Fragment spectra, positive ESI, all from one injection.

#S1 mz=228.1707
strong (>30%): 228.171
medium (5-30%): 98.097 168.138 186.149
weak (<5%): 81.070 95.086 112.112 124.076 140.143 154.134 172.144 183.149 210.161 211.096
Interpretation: Tentative composition C11H22N3O2+. Confidence 0.64. It comes off at 236 s.
Peak formulas, by exact mass: 81.070 C6H9+; 95.086 C7H11+; 98.097 C6H12N+; 112.112 C7H14N+; 124.076 C7H10NO+; 140.143 C9H18N+ loss of C2H4N2O2; 154.134 C8H16N3+ loss of C3H6O2; 168.138 C10H18NO+ loss of CH4N2O; 172.144 C8H18N3O+ loss of C3H4O; 183.149 C10H19N2O+ loss of CH3NO; 186.149 C10H20NO2+ loss of CH2N2; 210.161 C11H20N3O+ loss of H2O; 228.171 C11H22N3O2+ (precursor)

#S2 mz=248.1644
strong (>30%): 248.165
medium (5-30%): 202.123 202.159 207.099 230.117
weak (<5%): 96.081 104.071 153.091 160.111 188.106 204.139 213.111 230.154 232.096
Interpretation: C15H22NO2+; most likely C15H21NO2 as [M+H]+. No structure assigned. It comes off at 233 s.

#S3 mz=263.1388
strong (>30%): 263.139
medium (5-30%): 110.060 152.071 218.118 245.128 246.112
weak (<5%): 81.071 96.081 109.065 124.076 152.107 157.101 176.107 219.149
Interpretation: The ion is C14H19N2O3+. This scan alone may not settle the call. Confidence 0.94. It comes off at 246 s.
Peak formulas, by exact mass: 81.071 C6H9+; 96.081 C6H10N+; 109.065 C7H9O+; 110.060 C6H8NO+; 124.076 C7H10NO+; 152.071 C8H10NO2+; 152.107 C9H14NO+; 157.101 C12H13+; 176.107 C11H14NO+ loss of C3H5NO2; 218.118 C13H16NO2+ loss of CH3NO; 219.149 C13H19N2O+ loss of CO2; 245.128 C14H17N2O2+ loss of H2O; 246.112 C14H16NO3+ loss of NH3; 263.139 C14H19N2O3+ (precursor)

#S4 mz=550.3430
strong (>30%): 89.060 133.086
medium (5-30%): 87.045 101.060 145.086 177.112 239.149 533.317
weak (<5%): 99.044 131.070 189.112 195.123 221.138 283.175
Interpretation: Tentatively OCCOCCOCCOCC(COCCOCCO)(COCCOCCO)COCCOCCO or a related isomer (C23H48O13, [M+NH4]+). Confidence 0.52. It comes off at 241 s.
Peak formulas, by exact mass: 87.045 C4H7O2+; 89.060 C4H9O2+; 101.060 C5H9O2+; 145.086 C7H13O3+; 177.112 C8H17O4+; 195.123 C8H19O5+; 239.149 C10H23O6+; 283.175 C12H27O7+; 533.317 C23H49O13+ loss of NH3

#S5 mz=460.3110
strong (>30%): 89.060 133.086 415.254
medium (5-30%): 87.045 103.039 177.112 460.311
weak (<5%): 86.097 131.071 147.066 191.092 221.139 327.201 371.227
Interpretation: Tentatively PEG-10EO, CCOCCOCCOCCOCCOCCOCCOCCOCCOCCO (C20H42O10, [M+NH4]+). Class: Organooxygen compounds. Confidence 0.53. It comes off at 231 s.
Structure candidates for C20H42O10 [M+NH4]+, most likely first: PEG-10EO, CCOCCOCCOCCOCCOCCOCCOCCOCCOCCO (0.53); none of these (0.47)
Peak formulas, by exact mass: 87.045 C4H7O2+; 89.060 C4H9O2+; 103.039 C4H7O3+; 131.071 C6H11O3+; 177.112 C8H17O4+; 221.139 C10H21O5+; 415.254 C18H39O10+ loss of C2H7N; 460.311 C20H46NO10+ (precursor)

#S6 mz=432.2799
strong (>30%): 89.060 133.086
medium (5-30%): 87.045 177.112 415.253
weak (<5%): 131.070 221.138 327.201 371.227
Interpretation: [M+NH4]+ of C18H38O10, probably Nonaethylene glycol, OCCOCCOCCOCCOCCOCCOCCOCCOCCO. Class: Organooxygen compounds. Confidence 0.88. It comes off at 230 s.
Structure candidates for C18H38O10 [M+NH4]+, most likely first: Nonaethylene glycol, OCCOCCOCCOCCOCCOCCOCCOCCOCCO (0.88); none of these (0.12)
Peak formulas, by exact mass: 87.045 C4H7O2+; 89.060 C4H9O2+; 177.112 C8H17O4+

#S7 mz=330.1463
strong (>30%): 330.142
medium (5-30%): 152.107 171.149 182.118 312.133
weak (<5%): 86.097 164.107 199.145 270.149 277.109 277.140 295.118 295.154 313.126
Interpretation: Small ions: 171.149 C9H19N2O+, 152.107 C9H14NO+, 86.097 C5H12N+. It comes off at 234 s.

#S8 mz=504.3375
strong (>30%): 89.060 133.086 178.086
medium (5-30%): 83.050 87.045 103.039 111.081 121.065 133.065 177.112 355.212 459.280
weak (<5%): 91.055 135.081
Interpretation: The ion is C22H50NO11+. Class: Organooxygen compounds. This scan alone may not settle the call. Confidence 0.95. It comes off at 244 s.
Peak formulas, by exact mass: 83.050 C5H7O+; 87.045 C4H7O2+; 89.060 C4H9O2+; 91.055 C7H7+; 103.039 C4H7O3+; 111.081 C7H11O+; 121.065 C8H9O+; 133.065 C9H9O+; 135.081 C9H11O+; 177.112 C8H17O4+; 178.086 C10H12NO2+; 459.280 C20H43O11+ loss of C2H7N

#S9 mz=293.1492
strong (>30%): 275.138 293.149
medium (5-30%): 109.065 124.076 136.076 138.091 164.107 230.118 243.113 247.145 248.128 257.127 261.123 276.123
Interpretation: C15H21N2O4+; most likely C15H20N2O4 as [M+H]+. No structure assigned. Confidence 0.73. It comes off at 245 s.
Structure candidates for C15H20N2O4 [M+H]+, most likely first: Bripiodionen, CC(C)C1OC(=C2C(=O)C(CC(N)=O)N=C2O)C=CC1C (0.17); Epiderstatin, CC1CC(C)C(O)=NC1=CC(=O)CC1CC(=O)N=C(O)C1 (0.09); none of these (0.74)
Peak formulas, by exact mass: 109.065 C7H9O+; 124.076 C7H10NO+; 136.076 C8H10NO+; 138.091 C8H12NO+; 164.107 C10H14NO+; 230.118 C14H16NO2+ loss of CH5NO2; 243.113 C14H15N2O2+ loss of CH6O2; 247.145 C14H19N2O2+ loss of CH2O2; 248.128 C14H18NO3+ loss of CH3NO; 261.123 C14H17N2O3+ loss of CH4O; 276.123 C15H18NO4+ loss of NH3; 293.149 C15H21N2O4+ (precursor)

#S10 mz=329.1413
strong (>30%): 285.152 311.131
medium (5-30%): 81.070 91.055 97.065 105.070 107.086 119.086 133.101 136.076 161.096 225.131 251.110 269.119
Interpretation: Mass differences fit H2O to 311.131, CO2 to 285.152. Small ions: 136.076 C8H10NO+, 119.086 C9H11+, 107.086 C8H11+, 105.070 C8H9+, 97.065 C6H9O+, 91.055 C7H7+, 81.070 C6H9+. It comes off at 230 s.

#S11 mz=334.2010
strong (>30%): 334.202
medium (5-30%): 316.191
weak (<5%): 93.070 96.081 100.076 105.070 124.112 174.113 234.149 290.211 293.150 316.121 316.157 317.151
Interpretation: C19H28NO4+; most likely C19H27NO4 as [M+H]+. No structure assigned. Confidence 0.83. It comes off at 232 s.
Structure candidates for C19H27NO4 [M+H]+, most likely first: Drotebanol, COc1ccc2c(c1OC)C13CCN(C)C(C2)C1(O)CCC(O)C3 (0.14); C=C1CC(O)C2C(OC(=O)C2N2CCCCC2)C2C(C)C(=O)CC12 (0.06); CC1CN2C(=O)C3CCCC4(O)C(O)CCC45C(=O)C1CC2C35C (0.04); none of these (0.76)
Peak formulas, by exact mass: 93.070 C7H9+; 96.081 C6H10N+; 100.076 C5H10NO+; 105.070 C8H9+; 124.112 C8H14N+; 174.113 C8H16NO3+; 234.149 C14H20NO2+; 290.211 C18H28NO2+ loss of CO2; 316.191 C19H26NO3+ loss of H2O; 334.202 C19H28NO4+ (precursor)

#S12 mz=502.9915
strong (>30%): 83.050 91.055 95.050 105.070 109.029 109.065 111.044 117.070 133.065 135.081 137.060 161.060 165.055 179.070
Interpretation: Small ions: 135.081 C9H11O+, 117.070 C9H9+, 111.044 C6H7O2+, 109.065 C7H9O+, 109.029 C6H5O2+, 105.070 C8H9+, 95.050 C6H7O+, 91.055 C7H7+, 83.050 C5H7O+. Commonly read as 91.055 (benzyl or tropylium), though other structures fit. It comes off at 242 s.

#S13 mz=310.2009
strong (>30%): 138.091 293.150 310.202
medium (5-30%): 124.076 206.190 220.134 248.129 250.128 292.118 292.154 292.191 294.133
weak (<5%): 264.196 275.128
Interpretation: Tentative composition C17H28NO4+. Confidence 0.87. It comes off at 243 s.
Peak formulas, by exact mass: 124.076 C7H10NO+; 138.091 C8H12NO+; 206.190 C14H24N+; 220.134 C13H18NO2+ loss of C4H10O2; 248.129 C14H18NO3+ loss of C3H10O; 264.196 C16H26NO2+ loss of CH2O2; 292.191 C17H26NO3+ loss of H2O; 310.202 C17H28NO4+ (precursor)

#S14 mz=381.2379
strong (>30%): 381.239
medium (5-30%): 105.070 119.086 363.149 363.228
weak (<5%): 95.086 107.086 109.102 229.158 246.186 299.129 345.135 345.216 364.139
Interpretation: Mass differences fit H2O to 363.228. Formula candidates: C20H33N2O5+ (score 0.92, explains 59%). Top candidate: [M+H]+ of C20H32N2O5. Under C20H33N2O5+: fragment formulas: 363.228 C20H31N2O4+, 246.186 C16H24NO+, 119.086 C9H11+, 109.102 C8H13+, 107.086 C8H11+, 105.070 C8H9+, 95.086 C7H11+. It comes off at 229 s.

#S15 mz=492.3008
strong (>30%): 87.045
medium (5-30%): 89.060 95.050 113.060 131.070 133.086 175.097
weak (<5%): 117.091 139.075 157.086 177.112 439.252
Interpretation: Tentatively OCCOCCOCCOCCOCCOOCCOCCOCCOCCOCCO or a related isomer (C20H42O12, [M+NH4]+). Class: Organooxygen compounds. Confidence 0.52. It comes off at 229 s.
Structure candidates for C20H42O12 [M+NH4]+, most likely first: OCCOCCOCCOCCOCCOOCCOCCOCCOCCOCCO (0.20); none of these (0.80)
Peak formulas, by exact mass: 87.045 C4H7O2+; 89.060 C4H9O2+; 95.050 C6H7O+; 113.060 C6H9O2+; 131.070 C6H11O3+; 157.086 C8H13O3+; 175.097 C8H15O4+

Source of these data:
Source given for the study: environmental samples
Acquired on: Q Exactive
Time: 20 h
Storage ph: 7
Setting: coastal seawater pier
Dose: 10 ng
Treatment: xenobiotic mix spike
Material: seawater extracted on PPL resin
Project: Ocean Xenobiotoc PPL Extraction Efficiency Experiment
